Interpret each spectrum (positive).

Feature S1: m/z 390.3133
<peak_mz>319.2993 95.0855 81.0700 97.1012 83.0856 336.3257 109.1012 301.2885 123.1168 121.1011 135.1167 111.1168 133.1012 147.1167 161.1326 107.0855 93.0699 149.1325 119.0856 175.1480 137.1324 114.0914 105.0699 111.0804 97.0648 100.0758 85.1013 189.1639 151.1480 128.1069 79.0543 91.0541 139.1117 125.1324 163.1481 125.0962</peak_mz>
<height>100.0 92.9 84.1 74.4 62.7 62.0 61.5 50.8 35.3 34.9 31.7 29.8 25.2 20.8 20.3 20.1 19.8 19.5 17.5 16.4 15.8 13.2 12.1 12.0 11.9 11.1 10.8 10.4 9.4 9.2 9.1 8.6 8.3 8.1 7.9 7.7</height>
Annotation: Small ions: 163.1481 C12H19+, 161.1326 C12H17+, 151.1480 C11H19+, 149.1325 C11H17+, 147.1167 C11H15+, 137.1324 C10H17+, 135.1167 C10H15+, 133.1012 C10H13+, 125.1324 C9H17+, 125.0962 C8H13O+, 123.1168 C9H15+, 121.1011 C9H13+, 119.0856 C9H11+, 111.1168 C8H15+, 109.1012 C8H13+, 107.0855 C8H11+, 105.0699 C8H9+, 100.0758 C5H10NO+, 97.1012 C7H13+, 95.0855 C7H11+, 93.0699 C7H9+, 91.0541 C7H7+, 85.1013 C6H13+, 83.0856 C6H11+, 81.0700 C6H9+, 79.0543 C6H7+. Elutes at 665 s.

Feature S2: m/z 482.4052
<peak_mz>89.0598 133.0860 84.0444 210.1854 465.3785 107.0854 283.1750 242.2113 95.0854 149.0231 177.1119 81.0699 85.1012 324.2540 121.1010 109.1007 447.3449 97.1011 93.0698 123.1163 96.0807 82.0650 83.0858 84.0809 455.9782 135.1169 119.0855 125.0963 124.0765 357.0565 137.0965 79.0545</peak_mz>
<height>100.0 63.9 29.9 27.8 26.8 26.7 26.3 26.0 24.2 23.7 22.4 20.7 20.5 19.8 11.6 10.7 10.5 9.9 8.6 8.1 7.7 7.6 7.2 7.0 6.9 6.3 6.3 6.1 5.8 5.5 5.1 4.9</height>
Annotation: Ion formula C25H56NO7+; adduct and structure open. Likely class: Organooxygen compounds. A better scan would help confirm this. Elutes at 668 s.
Peaks: 465.3785: C25H53O7+ (loss of NH3); 283.1750: C12H27O7+; 242.2113: C14H28NO2+; 210.1854: C13H24NO+; 137.0965: C9H13O+; 135.1169: C10H15+; 125.0963: C8H13O+; 123.1163: C9H15+; 121.1010: C9H13+; 119.0855: C9H11+; 109.1007: C8H13+; 107.0854: C8H11+; 97.1011: C7H13+; 95.0854: C7H11+; 93.0698: C7H9+; 85.1012: C6H13+; 83.0858: C6H11+; 81.0699: C6H9+; 79.0545: C6H7+

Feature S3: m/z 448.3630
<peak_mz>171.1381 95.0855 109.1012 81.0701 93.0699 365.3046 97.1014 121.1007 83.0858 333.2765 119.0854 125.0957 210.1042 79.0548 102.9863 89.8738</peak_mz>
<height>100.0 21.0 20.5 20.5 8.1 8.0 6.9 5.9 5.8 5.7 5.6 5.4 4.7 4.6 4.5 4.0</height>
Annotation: Ion C24H50NO6+, likely [M+NH4]+ of C24H46O6; structure open. Elutes at 668 s.
Peaks: 365.3046: C23H41O3+ (loss of CH9NO3); 171.1381: C10H19O2+; 125.0957: C8H13O+; 121.1007: C9H13+; 119.0854: C9H11+; 109.1012: C8H13+; 97.1014: C7H13+; 95.0855: C7H11+; 93.0699: C7H9+; 83.0858: C6H11+; 81.0701: C6H9+; 79.0548: C6H7+

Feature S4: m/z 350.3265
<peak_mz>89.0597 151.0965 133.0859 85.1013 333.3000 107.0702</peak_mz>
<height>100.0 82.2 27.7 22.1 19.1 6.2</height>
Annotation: Tentatively 2-[2-(2-tridecoxyethoxy)ethoxy]ethanol, CCCCCCCCCCCCCOCCOCCOCCO or a related isomer (C19H40O4, [M+NH4]+). Likely class: Organooxygen compounds. Elutes at 669 s.
Peaks: 333.3000: C19H41O4+ (loss of NH3); 151.0965: C6H15O4+; 107.0702: C4H11O3+; 85.1013: C6H13+
Structure candidates for C19H40O4 [M+NH4]+, most likely first: 2-[2-(2-tridecoxyethoxy)ethoxy]ethanol, CCCCCCCCCCCCCOCCOCCOCCO, p=0.56; 2-[2-[2-(11-methyldodecoxy)ethoxy]ethoxy]ethanol, CC(C)CCCCCCCCCCOCCOCCOCCO, p=0.07; something else, p=0.37

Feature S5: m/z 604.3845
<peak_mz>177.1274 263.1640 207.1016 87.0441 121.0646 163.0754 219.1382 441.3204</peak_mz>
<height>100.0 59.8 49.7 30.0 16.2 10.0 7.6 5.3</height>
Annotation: Likely Cc1cc(CCC(=O)OCCOCCOCCOC(=O)CCc2cc(C)c(O)c(C(C)(C)C)c2)cc(C(C)(C)C)c1O (C34H50O8, [M+NH4]+). Likely class: Benzene and substituted derivatives. Elutes at 675 s.
Peaks: 441.3204: C25H45O6+; 263.1640: C16H23O3+; 219.1382: C14H19O2+; 207.1016: C12H15O3+; 177.1274: C12H17O+; 163.0754: C10H11O2+; 121.0646: C8H9O+; 87.0441: C4H7O2+
Structure candidates for C34H50O8 [M+NH4]+, most likely first: Cc1cc(CCC(=O)OCCOCCOCCOC(=O)CCc2cc(C)c(O)c(C(C)(C)C)c2)cc(C(C)(C)C)c1O, p=0.84; something else, p=0.16

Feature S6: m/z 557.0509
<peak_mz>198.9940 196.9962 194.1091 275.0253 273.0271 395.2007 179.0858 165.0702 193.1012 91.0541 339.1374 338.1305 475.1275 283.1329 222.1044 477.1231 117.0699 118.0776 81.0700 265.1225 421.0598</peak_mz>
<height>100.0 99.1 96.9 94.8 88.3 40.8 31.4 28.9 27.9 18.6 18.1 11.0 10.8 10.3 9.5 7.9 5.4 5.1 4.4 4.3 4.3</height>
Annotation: Small ions: 117.0699 C9H9+, 91.0541 C7H7+. Commonly read as 91.0541 (benzyl or tropylium), though other structures fit. Elutes at 676 s.

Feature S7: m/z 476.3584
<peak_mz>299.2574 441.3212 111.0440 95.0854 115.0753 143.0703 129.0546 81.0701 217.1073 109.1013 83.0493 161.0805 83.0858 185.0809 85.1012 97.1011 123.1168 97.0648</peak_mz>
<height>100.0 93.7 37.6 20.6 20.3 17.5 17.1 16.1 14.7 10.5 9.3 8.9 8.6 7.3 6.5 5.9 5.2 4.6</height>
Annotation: Best ion formula, uncertain: C25H50NO7+. Elutes at 677 s.
Peaks: 441.3212: C25H45O6+ (loss of H2O + NH3); 299.2574: C18H35O3+; 217.1073: C10H17O5+; 185.0809: C9H13O4+; 161.0805: C7H13O4+; 143.0703: C7H11O3+; 129.0546: C6H9O3+; 123.1168: C9H15+; 115.0753: C6H11O2+; 111.0440: C6H7O2+; 109.1013: C8H13+; 97.1011: C7H13+; 97.0648: C6H9O+; 95.0854: C7H11+; 85.1012: C6H13+; 83.0858: C6H11+; 83.0493: C5H7O+; 81.0701: C6H9+

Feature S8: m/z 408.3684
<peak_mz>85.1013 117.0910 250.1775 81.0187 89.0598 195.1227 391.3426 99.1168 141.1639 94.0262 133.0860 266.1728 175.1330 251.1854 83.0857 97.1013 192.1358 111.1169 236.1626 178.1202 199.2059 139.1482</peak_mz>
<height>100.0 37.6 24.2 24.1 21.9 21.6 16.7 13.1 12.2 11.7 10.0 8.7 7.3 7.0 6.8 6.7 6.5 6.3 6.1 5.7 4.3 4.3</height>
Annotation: Best ion formula, uncertain: C22H50NO5+. Elutes at 678 s.
Peaks: 391.3426: C22H47O5+ (loss of NH3); 251.1854: C12H27O5+; 199.2059: C13H27O+; 195.1227: C8H19O5+; 175.1330: C9H19O3+; 141.1639: C10H21+; 139.1482: C10H19+; 117.0910: C6H13O2+; 111.1169: C8H15+; 99.1168: C7H15+; 97.1013: C7H13+; 85.1013: C6H13+; 83.0857: C6H11+; 81.0187: CH5O4+
Structure candidates for C22H46O5 [M+NH4]+, most likely first: CCCCCCCCCCOCC(C)OCC(C)OCC(C)OCC(C)O, p=0.14; something else, p=0.86

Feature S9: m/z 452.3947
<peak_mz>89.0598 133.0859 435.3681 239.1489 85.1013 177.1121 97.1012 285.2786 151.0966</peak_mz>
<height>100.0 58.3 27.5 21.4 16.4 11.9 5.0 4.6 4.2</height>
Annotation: Tentatively CCCCCCCCCCCCCCOCCOCCOCCOCCOCCO or a related isomer (C24H50O6, [M+NH4]+). Likely class: Organooxygen compounds. Elutes at 681 s.
Peaks: 435.3681: C24H51O6+ (loss of NH3); 239.1489: C10H23O6+; 151.0966: C6H15O4+; 97.1012: C7H13+; 85.1013: C6H13+
Structure candidates for C24H50O6 [M+NH4]+, most likely first: CCCCCCCCCCCCCCOCCOCCOCCOCCOCCO, p=0.54; something else, p=0.46

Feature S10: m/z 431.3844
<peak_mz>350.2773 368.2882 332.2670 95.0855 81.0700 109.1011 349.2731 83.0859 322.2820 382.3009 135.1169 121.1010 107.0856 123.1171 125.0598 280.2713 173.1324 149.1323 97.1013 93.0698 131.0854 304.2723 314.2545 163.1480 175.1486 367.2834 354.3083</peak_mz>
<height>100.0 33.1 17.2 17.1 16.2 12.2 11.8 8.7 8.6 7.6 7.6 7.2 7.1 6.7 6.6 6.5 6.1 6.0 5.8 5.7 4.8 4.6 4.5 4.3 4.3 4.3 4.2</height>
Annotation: Ion formula C24H51N2O4+; adduct and structure open. Another ion of the same compound would help confirm this. Some main peaks are unassigned, so the spectrum may be mixed. Elutes at 681 s.

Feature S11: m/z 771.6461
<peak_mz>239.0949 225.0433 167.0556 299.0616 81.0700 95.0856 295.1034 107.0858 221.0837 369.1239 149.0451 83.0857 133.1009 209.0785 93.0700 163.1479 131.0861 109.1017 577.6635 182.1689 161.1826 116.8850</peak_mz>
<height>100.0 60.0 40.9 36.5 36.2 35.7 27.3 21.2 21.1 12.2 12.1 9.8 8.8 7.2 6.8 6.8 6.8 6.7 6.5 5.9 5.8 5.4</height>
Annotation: Small ions: 163.1479 C12H19+, 133.1009 C10H13+, 131.0861 C10H11+, 109.1017 C8H13+, 107.0858 C8H11+, 95.0856 C7H11+, 93.0700 C7H9+, 83.0857 C6H11+, 81.0700 C6H9+. Elutes at 681 s.

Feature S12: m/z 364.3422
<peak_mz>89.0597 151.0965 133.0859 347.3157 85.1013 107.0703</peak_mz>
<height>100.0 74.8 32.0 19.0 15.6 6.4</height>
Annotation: Tentatively 2-[2-(2-tetradecoxyethoxy)ethoxy]ethanol, CCCCCCCCCCCCCCOCCOCCOCCO or a related isomer (C20H42O4, [M+NH4]+). Elutes at 682 s.
Peaks: 347.3157: C20H43O4+ (loss of NH3); 151.0965: C6H15O4+; 107.0703: C4H11O3+; 85.1013: C6H13+
Structure candidates for C20H42O4 [M+NH4]+, most likely first: 2-[2-(2-tetradecoxyethoxy)ethoxy]ethanol, CCCCCCCCCCCCCCOCCOCCOCCO, p=0.61; something else, p=0.39

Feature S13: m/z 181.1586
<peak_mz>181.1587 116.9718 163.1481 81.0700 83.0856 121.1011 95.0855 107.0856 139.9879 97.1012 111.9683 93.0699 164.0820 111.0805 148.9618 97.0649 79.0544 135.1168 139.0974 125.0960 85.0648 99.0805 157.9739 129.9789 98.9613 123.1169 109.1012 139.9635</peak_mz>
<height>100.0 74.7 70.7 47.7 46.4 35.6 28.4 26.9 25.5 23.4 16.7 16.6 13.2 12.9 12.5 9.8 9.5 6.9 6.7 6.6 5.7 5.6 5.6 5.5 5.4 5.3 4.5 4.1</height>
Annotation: Ion formula C12H21O+; adduct and structure open. Elutes at 683 s.
Peaks: 181.1587: C12H21O+ precursor; 163.1481: C12H19+ (loss of H2O); 135.1168: C10H15+ (loss of C2H6O); 125.0960: C8H13O+ (loss of C4H8); 123.1169: C9H15+ (loss of C3H6O); 121.1011: C9H13+ (loss of C3H8O); 111.0805: C7H11O+ (loss of C5H10); 109.1012: C8H13+ (loss of C4H8O); 107.0856: C8H11+ (loss of C4H10O); 99.0805: C6H11O+ (loss of C6H10); 97.1012: C7H13+ (loss of C5H8O); 97.0649: C6H9O+ (loss of C6H12); 95.0855: C7H11+ (loss of C5H10O); 93.0699: C7H9+ (loss of C5H12O); 85.0648: C5H9O+ (loss of C7H12); 83.0856: C6H11+ (loss of C6H10O); 81.0700: C6H9+; 79.0544: C6H7+

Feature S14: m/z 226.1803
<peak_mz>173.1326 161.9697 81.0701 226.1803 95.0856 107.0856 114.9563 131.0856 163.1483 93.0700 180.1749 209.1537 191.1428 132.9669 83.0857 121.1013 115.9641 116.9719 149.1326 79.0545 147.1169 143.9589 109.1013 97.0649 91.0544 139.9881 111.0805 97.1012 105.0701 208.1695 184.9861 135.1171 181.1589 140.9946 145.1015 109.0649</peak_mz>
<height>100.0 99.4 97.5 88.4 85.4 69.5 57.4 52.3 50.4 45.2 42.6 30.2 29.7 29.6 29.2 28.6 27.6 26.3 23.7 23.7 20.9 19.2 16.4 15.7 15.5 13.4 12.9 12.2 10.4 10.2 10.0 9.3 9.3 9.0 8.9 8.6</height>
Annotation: Ion C13H24NO2+, likely [M+H]+ of C13H23NO2; structure open. Elutes at 685 s.
Peaks: 226.1803: C13H24NO2+ precursor; 209.1537: C13H21O2+ (loss of NH3); 208.1695: C13H22NO+ (loss of H2O); 191.1428: C13H19O+ (loss of H2O + NH3); 181.1589: C12H21O+ (loss of CH3NO); 180.1749: C12H22N+ (loss of CH2O2); 173.1326: C13H17+ (loss of 2 H2O + NH3); 163.1483: C12H19+ (loss of CH5NO2); 149.1326: C11H17+ (loss of C2H7NO2); 147.1169: C11H15+ (loss of C2H9NO2); 145.1015: C11H13+ (loss of C2H11NO2); 135.1171: C10H15+ (loss of C3H9NO2); 131.0856: C10H11+ (loss of C3H13NO2); 121.1013: C9H13+; 111.0805: C7H11O+; 109.1013: C8H13+; 109.0649: C7H9O+; 107.0856: C8H11+; 105.0701: C8H9+; 97.1012: C7H13+; 97.0649: C6H9O+; 95.0856: C7H11+; 93.0700: C7H9+; 91.0544: C7H7+; 83.0857: C6H11+; 81.0701: C6H9+; 79.0545: C6H7+

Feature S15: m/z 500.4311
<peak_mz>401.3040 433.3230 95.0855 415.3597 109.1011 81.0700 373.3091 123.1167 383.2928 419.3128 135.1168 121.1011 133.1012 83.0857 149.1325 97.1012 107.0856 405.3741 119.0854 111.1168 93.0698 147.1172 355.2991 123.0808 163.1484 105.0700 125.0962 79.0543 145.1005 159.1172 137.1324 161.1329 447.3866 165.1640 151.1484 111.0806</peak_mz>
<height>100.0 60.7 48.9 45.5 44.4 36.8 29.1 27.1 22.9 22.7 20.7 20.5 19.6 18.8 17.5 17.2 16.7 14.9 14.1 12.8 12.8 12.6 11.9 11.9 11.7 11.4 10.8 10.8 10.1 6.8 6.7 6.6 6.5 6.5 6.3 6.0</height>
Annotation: Ion C29H58NO5+, likely [M+NH4]+ of C29H54O5; structure open. Elutes at 686 s.
Peaks: 405.3741: C27H49O2+ (loss of C2H9NO3); 165.1640: C12H21+; 163.1484: C12H19+; 161.1329: C12H17+; 159.1172: C12H15+; 151.1484: C11H19+; 149.1325: C11H17+; 147.1172: C11H15+; 145.1005: C11H13+; 137.1324: C10H17+; 135.1168: C10H15+; 133.1012: C10H13+; 125.0962: C8H13O+; 123.1167: C9H15+; 123.0808: C8H11O+; 121.1011: C9H13+; 119.0854: C9H11+; 111.1168: C8H15+; 111.0806: C7H11O+; 109.1011: C8H13+; 107.0856: C8H11+; 105.0700: C8H9+; 97.1012: C7H13+; 95.0855: C7H11+; 93.0698: C7H9+; 83.0857: C6H11+; 81.0700: C6H9+; 79.0543: C6H7+

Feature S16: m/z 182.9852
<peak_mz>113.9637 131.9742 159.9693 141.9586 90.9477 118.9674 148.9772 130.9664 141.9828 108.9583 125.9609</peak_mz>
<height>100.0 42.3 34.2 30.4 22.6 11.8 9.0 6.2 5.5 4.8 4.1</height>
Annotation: Likely iron adduct ion: FeC5H7N2O2+. Elutes at 688 s.

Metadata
Source given for the study: environmental samples
MS platform: Q Exactive
Study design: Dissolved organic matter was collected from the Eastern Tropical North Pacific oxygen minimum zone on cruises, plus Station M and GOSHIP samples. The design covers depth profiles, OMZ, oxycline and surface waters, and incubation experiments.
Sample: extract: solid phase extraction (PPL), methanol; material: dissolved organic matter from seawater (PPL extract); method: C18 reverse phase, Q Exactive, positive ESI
Project: Lab ETNP 2017 and 2018
Repository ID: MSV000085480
